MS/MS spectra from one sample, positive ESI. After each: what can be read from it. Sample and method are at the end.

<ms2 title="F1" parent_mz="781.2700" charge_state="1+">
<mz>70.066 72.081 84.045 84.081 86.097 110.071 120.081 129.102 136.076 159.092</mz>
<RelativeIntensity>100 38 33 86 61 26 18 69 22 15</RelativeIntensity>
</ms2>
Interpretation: Small ions: 136.076 C8H10NO+, 129.102 C6H13N2O+, 120.081 C8H10N+, 110.071 C5H8N3+, 86.097 C5H12N+, 84.081 C5H10N+, 84.045 C4H6NO+, 72.081 C4H10N+, 70.066 C4H8N+. Commonly read as 136.076 (tyrosine immonium), 120.081 (phenylalanine immonium), 110.071 (histidine immonium), though other structures fit. tR 3.3 min.

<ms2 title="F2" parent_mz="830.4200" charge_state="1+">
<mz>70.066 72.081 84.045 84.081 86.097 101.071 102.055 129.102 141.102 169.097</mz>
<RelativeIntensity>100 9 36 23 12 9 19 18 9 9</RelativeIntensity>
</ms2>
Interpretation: Small ions: 129.102 C6H13N2O+, 102.055 C4H8NO2+, 101.071 C4H9N2O+, 86.097 C5H12N+, 84.081 C5H10N+, 84.045 C4H6NO+, 72.081 C4H10N+, 70.066 C4H8N+. Commonly read as 84.081 (lysine or pipecolate immonium), 84.045 (glutamate or glutamine fragment), 70.066 (proline immonium), though other structures fit. tR 3.5 min.

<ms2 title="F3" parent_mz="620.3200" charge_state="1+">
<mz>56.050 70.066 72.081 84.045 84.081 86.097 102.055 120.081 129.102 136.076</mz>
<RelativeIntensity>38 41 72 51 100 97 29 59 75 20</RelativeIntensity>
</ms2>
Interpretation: Small ions: 136.076 C8H10NO+, 129.102 C6H13N2O+, 120.081 C8H10N+, 102.055 C4H8NO2+, 86.097 C5H12N+, 84.081 C5H10N+, 84.045 C4H6NO+, 72.081 C4H10N+, 70.066 C4H8N+, 56.050 C3H6N+. Commonly read as 136.076 (tyrosine immonium), 120.081 (phenylalanine immonium), 86.097 (leucine or isoleucine immonium), though other structures fit. tR 3.7 min.

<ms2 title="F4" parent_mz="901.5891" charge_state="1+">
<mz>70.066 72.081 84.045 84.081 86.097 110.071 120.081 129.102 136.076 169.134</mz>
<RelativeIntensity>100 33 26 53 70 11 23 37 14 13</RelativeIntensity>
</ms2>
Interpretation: Small ions: 169.134 C9H17N2O+, 136.076 C8H10NO+, 129.102 C6H13N2O+, 120.081 C8H10N+, 86.097 C5H12N+, 84.081 C5H10N+, 84.045 C4H6NO+, 72.081 C4H10N+, 70.066 C4H8N+. Commonly read as 120.081 (phenylalanine immonium), 86.097 (leucine or isoleucine immonium), 84.081 (lysine or pipecolate immonium), though other structures fit. tR 4.0 min.

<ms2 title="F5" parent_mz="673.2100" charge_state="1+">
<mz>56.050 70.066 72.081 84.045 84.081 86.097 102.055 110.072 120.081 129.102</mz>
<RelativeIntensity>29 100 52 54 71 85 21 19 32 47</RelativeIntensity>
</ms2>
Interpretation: Small ions: 129.102 C6H13N2O+, 120.081 C8H10N+, 102.055 C4H8NO2+, 86.097 C5H12N+, 84.081 C5H10N+, 84.045 C4H6NO+, 72.081 C4H10N+, 70.066 C4H8N+, 56.050 C3H6N+. Commonly read as 120.081 (phenylalanine immonium), 86.097 (leucine or isoleucine immonium), 84.081 (lysine or pipecolate immonium), though other structures fit. tR 4.1 min.

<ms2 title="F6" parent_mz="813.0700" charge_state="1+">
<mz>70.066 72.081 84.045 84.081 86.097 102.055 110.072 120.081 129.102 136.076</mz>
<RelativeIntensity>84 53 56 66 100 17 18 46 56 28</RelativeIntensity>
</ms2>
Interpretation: Small ions: 136.076 C8H10NO+, 129.102 C6H13N2O+, 120.081 C8H10N+, 102.055 C4H8NO2+, 86.097 C5H12N+, 84.081 C5H10N+, 84.045 C4H6NO+, 72.081 C4H10N+, 70.066 C4H8N+. Commonly read as 136.076 (tyrosine immonium), 120.081 (phenylalanine immonium), 86.097 (leucine or isoleucine immonium), though other structures fit. tR 4.3 min.

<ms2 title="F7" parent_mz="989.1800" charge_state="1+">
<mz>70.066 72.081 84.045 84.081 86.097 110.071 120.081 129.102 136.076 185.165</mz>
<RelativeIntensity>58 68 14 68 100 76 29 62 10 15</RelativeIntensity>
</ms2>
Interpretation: Small ions: 136.076 C8H10NO+, 129.102 C6H13N2O+, 120.081 C8H10N+, 86.097 C5H12N+, 84.081 C5H10N+, 84.045 C4H6NO+, 72.081 C4H10N+, 70.066 C4H8N+. Commonly read as 120.081 (phenylalanine immonium), 86.097 (leucine or isoleucine immonium), 84.081 (lysine or pipecolate immonium), though other structures fit. tR 4.5 min.

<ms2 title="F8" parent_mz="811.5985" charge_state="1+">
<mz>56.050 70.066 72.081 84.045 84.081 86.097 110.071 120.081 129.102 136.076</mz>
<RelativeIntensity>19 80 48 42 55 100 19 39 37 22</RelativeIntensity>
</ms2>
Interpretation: Small ions: 136.076 C8H10NO+, 129.102 C6H13N2O+, 120.081 C8H10N+, 110.071 C5H8N3+, 86.097 C5H12N+, 84.081 C5H10N+, 84.045 C4H6NO+, 72.081 C4H10N+, 70.066 C4H8N+, 56.050 C3H6N+. Commonly read as 136.076 (tyrosine immonium), 120.081 (phenylalanine immonium), 110.071 (histidine immonium), though other structures fit. tR 4.5 min.

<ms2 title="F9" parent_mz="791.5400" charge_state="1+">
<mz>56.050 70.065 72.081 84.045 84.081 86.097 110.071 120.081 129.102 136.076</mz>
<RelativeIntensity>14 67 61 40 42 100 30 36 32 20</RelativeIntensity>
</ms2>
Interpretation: Small ions: 136.076 C8H10NO+, 120.081 C8H10N+, 110.071 C5H8N3+, 86.097 C5H12N+, 84.081 C5H10N+, 84.045 C4H6NO+, 72.081 C4H10N+, 70.065 C4H8N+, 56.050 C3H6N+. Commonly read as 136.076 (tyrosine immonium), 120.081 (phenylalanine immonium), 110.071 (histidine immonium), though other structures fit. tR 4.6 min.

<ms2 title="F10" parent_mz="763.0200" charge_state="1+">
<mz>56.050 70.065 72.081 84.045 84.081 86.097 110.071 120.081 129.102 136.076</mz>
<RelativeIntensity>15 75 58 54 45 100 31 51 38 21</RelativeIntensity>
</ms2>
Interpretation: Small ions: 136.076 C8H10NO+, 129.102 C6H13N2O+, 120.081 C8H10N+, 110.071 C5H8N3+, 86.097 C5H12N+, 84.081 C5H10N+, 84.045 C4H6NO+, 72.081 C4H10N+, 70.065 C4H8N+, 56.050 C3H6N+. Commonly read as 136.076 (tyrosine immonium), 120.081 (phenylalanine immonium), 110.071 (histidine immonium), though other structures fit. tR 4.6 min.

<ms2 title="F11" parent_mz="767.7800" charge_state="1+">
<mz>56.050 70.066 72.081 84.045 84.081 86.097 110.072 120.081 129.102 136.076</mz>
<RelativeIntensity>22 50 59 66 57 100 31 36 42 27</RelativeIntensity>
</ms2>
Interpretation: Small ions: 136.076 C8H10NO+, 129.102 C6H13N2O+, 120.081 C8H10N+, 86.097 C5H12N+, 84.081 C5H10N+, 84.045 C4H6NO+, 72.081 C4H10N+, 70.066 C4H8N+, 56.050 C3H6N+. Commonly read as 136.076 (tyrosine immonium), 120.081 (phenylalanine immonium), 86.097 (leucine or isoleucine immonium), though other structures fit. tR 4.7 min.

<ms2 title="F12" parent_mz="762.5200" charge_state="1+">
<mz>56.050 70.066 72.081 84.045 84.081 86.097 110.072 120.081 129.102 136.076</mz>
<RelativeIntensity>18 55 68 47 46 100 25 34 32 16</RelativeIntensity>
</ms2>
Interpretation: Small ions: 136.076 C8H10NO+, 129.102 C6H13N2O+, 120.081 C8H10N+, 86.097 C5H12N+, 84.081 C5H10N+, 84.045 C4H6NO+, 72.081 C4H10N+, 70.066 C4H8N+, 56.050 C3H6N+. Commonly read as 136.076 (tyrosine immonium), 120.081 (phenylalanine immonium), 84.081 (lysine or pipecolate immonium), though other structures fit. tR 4.7 min.

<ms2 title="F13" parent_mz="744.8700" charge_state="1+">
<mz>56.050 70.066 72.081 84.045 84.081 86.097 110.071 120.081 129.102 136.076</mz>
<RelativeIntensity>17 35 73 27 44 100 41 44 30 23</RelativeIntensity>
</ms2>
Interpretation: Small ions: 136.076 C8H10NO+, 129.102 C6H13N2O+, 120.081 C8H10N+, 110.071 C5H8N3+, 86.097 C5H12N+, 84.081 C5H10N+, 84.045 C4H6NO+, 72.081 C4H10N+, 70.066 C4H8N+, 56.050 C3H6N+. Commonly read as 136.076 (tyrosine immonium), 120.081 (phenylalanine immonium), 110.071 (histidine immonium), though other structures fit. tR 4.7 min.

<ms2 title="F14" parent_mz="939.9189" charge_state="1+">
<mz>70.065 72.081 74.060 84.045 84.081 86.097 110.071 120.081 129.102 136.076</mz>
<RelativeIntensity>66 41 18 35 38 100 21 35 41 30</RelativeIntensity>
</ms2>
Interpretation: Small ions: 136.076 C8H10NO+, 129.102 C6H13N2O+, 120.081 C8H10N+, 110.071 C5H8N3+, 86.097 C5H12N+, 84.081 C5H10N+, 84.045 C4H6NO+, 74.060 C3H8NO+, 72.081 C4H10N+, 70.065 C4H8N+. Commonly read as 136.076 (tyrosine immonium), 120.081 (phenylalanine immonium), 110.071 (histidine immonium), though other structures fit. tR 4.7 min.

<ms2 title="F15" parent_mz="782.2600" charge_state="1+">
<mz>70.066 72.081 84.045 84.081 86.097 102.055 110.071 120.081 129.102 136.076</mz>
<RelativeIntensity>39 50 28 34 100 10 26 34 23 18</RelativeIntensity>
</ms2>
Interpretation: Small ions: 136.076 C8H10NO+, 129.102 C6H13N2O+, 120.081 C8H10N+, 102.055 C4H8NO2+, 86.097 C5H12N+, 84.081 C5H10N+, 84.045 C4H6NO+, 72.081 C4H10N+, 70.066 C4H8N+. Commonly read as 136.076 (tyrosine immonium), 120.081 (phenylalanine immonium), 86.097 (leucine or isoleucine immonium), though other structures fit. tR 4.9 min.

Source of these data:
Sample origin: Mus musculus
Acquired on: Q Exactive
Preparation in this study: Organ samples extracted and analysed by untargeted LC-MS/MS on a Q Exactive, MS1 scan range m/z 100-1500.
This injection: sex: female; material: brain
Title: ABX 3D Mouse Plates 22-28
